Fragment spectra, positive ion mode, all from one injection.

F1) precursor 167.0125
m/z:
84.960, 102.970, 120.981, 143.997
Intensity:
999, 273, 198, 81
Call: Reads as inorganic or metal-containing ion. (p = 0.80). RT = 241 s

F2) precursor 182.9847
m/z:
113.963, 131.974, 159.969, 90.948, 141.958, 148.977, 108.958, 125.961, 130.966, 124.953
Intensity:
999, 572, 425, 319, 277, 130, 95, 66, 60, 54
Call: Likely iron adduct ion: FeC5H7N2O2+. (p = 0.91). RT = 244 s

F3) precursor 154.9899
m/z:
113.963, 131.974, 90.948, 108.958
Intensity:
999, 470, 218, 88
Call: Reads as inorganic or metal-containing ion. (p = 0.80). RT = 244 s

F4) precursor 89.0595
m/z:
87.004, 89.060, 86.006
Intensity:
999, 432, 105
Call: Tentative composition C4H9O2+. A better scan would help confirm this. RT = 245 s

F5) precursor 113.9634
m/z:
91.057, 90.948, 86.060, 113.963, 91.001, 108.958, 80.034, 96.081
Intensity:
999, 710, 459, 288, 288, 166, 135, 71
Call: No annotation. RT = 249 s

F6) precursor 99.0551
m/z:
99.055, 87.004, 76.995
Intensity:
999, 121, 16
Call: Tentative composition C4H7N2O+. A better scan would help confirm this. RT = 255 s

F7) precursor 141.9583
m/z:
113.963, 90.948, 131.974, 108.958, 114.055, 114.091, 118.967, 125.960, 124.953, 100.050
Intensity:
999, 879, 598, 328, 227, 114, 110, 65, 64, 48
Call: Likely iron adduct ion: FeC3H4NO2+. (p = 0.97). RT = 255 s

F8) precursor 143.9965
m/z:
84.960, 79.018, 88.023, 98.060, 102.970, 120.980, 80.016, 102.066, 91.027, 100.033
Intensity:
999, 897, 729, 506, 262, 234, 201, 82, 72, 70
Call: By mass alone: 79.018 C5H3O+. RT = 256 s

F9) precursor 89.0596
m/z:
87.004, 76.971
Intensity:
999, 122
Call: Tentative composition C4H9O2+. A better scan would help confirm this. RT = 258 s

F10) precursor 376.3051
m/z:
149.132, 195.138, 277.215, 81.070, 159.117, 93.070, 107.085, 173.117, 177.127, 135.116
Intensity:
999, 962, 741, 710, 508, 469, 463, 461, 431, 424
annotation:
C11H17+, C12H19O2+, C18H29O2+ (C2H13NO3 lost), C6H9+, C12H15+, C7H9+, C8H11+, C9H17O3+, C12H17O+, C10H15+
Call: Likely formula C20H38O5 ([M+NH4]+, ion C20H42NO5+). (p = 0.87). RT = 263 s

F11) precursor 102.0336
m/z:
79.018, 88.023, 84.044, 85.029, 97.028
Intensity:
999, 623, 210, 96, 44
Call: No annotation. RT = 266 s

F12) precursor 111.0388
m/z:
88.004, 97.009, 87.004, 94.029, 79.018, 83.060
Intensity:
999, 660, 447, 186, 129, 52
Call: No annotation. RT = 268 s

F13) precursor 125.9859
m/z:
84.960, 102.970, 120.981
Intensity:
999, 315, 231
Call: Likely calcium adduct ion: CaC3H4NO2+. (p = 0.65). RT = 269 s

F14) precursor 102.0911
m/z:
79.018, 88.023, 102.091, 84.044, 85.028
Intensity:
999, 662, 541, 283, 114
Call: Tentative composition C5H12NO+. Some main peaks are unassigned, so the spectrum may be mixed. RT = 275 s

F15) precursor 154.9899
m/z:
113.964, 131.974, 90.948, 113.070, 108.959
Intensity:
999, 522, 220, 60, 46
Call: Reads as inorganic or metal-containing ion. (p = 0.80). RT = 286 s

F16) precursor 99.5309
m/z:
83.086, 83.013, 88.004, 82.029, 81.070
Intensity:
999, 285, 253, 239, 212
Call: No annotation. RT = 286 s

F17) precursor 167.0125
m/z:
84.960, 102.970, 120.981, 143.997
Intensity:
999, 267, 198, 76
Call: Reads as inorganic or metal-containing ion. (p = 0.80). RT = 288 s

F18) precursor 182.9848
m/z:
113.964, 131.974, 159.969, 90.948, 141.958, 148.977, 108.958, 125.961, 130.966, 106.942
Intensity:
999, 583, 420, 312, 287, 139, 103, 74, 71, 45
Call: Likely iron adduct ion: FeC5H7N2O2+. (p = 0.91). RT = 290 s

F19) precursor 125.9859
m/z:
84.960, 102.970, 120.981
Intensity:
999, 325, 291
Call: Likely calcium adduct ion: CaC3H4NO2+. (p = 0.65). RT = 299 s

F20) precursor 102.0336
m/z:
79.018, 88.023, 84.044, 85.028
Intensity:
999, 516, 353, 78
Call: Unknown. RT = 301 s

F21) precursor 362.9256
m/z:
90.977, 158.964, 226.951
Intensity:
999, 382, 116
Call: Likely salt cluster ion: C5H5O10Na6+. (p = 0.94). RT = 308 s

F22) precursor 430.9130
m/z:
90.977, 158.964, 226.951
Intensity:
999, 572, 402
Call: Likely salt cluster ion: C6H6O12Na7+. (p = 0.84). RT = 309 s

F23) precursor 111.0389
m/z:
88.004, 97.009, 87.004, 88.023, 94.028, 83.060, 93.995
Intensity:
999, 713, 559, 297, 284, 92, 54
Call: Not annotated. RT = 313 s

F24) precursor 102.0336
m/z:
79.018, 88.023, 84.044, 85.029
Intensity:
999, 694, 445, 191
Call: Unknown. RT = 324 s

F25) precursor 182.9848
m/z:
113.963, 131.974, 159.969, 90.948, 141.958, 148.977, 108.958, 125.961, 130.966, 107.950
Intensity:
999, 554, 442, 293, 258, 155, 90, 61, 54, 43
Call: Likely iron adduct ion: FeC5H7N2O2+. (p = 0.91). RT = 326 s

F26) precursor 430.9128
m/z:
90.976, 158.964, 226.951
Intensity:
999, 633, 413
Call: Likely salt cluster ion: C6H6O12Na7+. (p = 0.84). RT = 331 s

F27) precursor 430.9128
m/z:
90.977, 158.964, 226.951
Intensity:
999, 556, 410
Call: Likely salt cluster ion: C6H6O12Na7+. (p = 0.84). RT = 337 s

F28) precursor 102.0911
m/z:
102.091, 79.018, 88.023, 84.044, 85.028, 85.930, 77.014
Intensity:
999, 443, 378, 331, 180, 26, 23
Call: Tentative composition C5H12NO+. The call may need more than this one scan. RT = 341 s

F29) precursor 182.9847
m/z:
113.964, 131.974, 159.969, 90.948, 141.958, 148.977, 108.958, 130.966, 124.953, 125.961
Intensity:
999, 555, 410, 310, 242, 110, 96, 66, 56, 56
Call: Likely iron adduct ion: FeC5H7N2O2+. (p = 0.91). RT = 351 s

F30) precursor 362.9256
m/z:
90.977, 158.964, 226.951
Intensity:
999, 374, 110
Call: Likely salt cluster ion: C5H5O10Na6+. (p = 0.94). RT = 352 s

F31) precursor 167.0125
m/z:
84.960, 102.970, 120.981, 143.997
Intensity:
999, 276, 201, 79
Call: Reads as inorganic or metal-containing ion. (p = 0.80). RT = 353 s

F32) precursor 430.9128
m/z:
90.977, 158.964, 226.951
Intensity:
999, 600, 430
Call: Likely salt cluster ion: C6H6O12Na7+. (p = 0.84). RT = 355 s

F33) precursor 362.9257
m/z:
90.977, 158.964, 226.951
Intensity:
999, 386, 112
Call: Likely salt cluster ion: C5H5O10Na6+. (p = 0.94). RT = 357 s

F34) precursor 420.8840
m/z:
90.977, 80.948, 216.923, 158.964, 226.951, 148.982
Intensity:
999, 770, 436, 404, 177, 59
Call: Reads as inorganic or metal-containing ion. (p = 0.80). RT = 366 s

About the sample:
MS platform: Q Exactive
Preparation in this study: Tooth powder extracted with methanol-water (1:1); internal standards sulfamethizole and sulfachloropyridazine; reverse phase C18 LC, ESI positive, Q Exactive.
Run type: standard
Method: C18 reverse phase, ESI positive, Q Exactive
Material: wine stain extract
Extract: methanol-water (1:1)
Dataset: phase2 1000 teeth
